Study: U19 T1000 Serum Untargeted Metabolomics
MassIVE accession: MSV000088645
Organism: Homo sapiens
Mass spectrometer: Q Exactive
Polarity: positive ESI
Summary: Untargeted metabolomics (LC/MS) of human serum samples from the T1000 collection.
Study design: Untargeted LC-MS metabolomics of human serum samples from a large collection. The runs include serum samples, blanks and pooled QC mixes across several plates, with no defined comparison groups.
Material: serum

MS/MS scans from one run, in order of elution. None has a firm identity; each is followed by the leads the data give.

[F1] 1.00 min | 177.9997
m/z 131.994, Int. 1.000 (C4H6NS2+ (loss of CH2O2)); m/z 178.000, Int. 0.581 (C5H8NO2S2+ precursor); m/z 119.049, Int. 0.353; m/z 73.029, Int. 0.317 (C3H5O2+); m/z 105.001, Int. 0.140 (C3H5O2S+ (loss of C2H3NS)); m/z 58.066, Int. 0.136 (C3H8N+); m/z 146.962, Int. 0.124; m/z 128.951, Int. 0.114; m/z 91.054, Int. 0.109; m/z 86.990, Int. 0.096 (C3H3OS+ (loss of C2H5NOS)); m/z 74.006, Int. 0.094 (C2H4NS+); m/z 118.065, Int. 0.085; m/z 147.045, Int. 0.073; m/z 161.060, Int. 0.065; m/z 55.935, Int. 0.063; m/z 135.946, Int. 0.060; m/z 58.996, Int. 0.057 (C2H3S+); m/z 150.131, Int. 0.055; m/z 90.055, Int. 0.050; m/z 174.205, Int. 0.049; m/z 143.906, Int. 0.048; m/z 150.034, Int. 0.046
Identity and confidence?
C5H8NO2S2+; most likely C5H7NO2S2 as [M+H]+. No structure assigned. This scan alone may not settle the call.
Possible structures for C5H7NO2S2 [M+H]+ (probability): CSC1=NC(C(=O)O)CS1 (in silico) 0.14 | CN1C(=S)SCC1C(=O)O (in silico) 0.03 | something else 0.83

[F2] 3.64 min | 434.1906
m/z 273.142, Int. 1.000 (C16H21N2S+); m/z 274.146, Int. 0.206; m/z 90.977, Int. 0.133; m/z 98.097, Int. 0.119 (C6H12N+); m/z 434.190, Int. 0.109 (C25H28N3O2S+ precursor); m/z 91.892, Int. 0.058; m/z 288.923, Int. 0.052; m/z 220.935, Int. 0.051
What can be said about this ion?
Likely Brexpiprazole, O=c1ccc2ccc(OCCCCN3CCN(c4cccc5sccc45)CC3)cc2[nH]1 (C25H27N3O2S, [M+H]+).
Possible structures for C25H27N3O2S [M+H]+ (probability): Brexpiprazole, O=c1ccc2ccc(OCCCCN3CCN(c4cccc5sccc45)CC3)cc2[nH]1 0.71 | O=c1ccc2cccc(OCCCCN3CCN(c4cccc5sccc45)CC3)c2[nH]1 0.05 | something else 0.24

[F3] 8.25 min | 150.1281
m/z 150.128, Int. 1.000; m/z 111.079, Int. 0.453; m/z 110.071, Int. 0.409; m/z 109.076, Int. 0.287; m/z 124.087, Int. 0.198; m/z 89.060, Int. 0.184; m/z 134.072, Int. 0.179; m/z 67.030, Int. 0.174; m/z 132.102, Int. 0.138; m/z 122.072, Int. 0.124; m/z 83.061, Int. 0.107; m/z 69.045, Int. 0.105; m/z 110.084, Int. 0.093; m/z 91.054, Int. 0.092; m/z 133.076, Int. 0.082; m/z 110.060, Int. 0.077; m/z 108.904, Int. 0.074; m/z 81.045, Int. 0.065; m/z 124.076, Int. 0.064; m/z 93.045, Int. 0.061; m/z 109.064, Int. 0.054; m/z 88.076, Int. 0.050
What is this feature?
Tentative composition C10H16N+. Some main peaks are unassigned, so the spectrum may be mixed.

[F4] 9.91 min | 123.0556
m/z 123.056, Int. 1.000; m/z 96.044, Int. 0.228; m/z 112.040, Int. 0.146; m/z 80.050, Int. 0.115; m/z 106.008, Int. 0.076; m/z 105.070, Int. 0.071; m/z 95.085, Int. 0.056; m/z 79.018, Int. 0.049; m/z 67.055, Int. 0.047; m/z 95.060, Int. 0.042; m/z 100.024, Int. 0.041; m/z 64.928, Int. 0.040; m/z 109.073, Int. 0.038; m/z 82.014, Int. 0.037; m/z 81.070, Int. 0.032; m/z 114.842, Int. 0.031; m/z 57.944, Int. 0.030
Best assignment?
C6H7N2O+; most likely C6H6N2O as [M+H]+. No structure assigned.
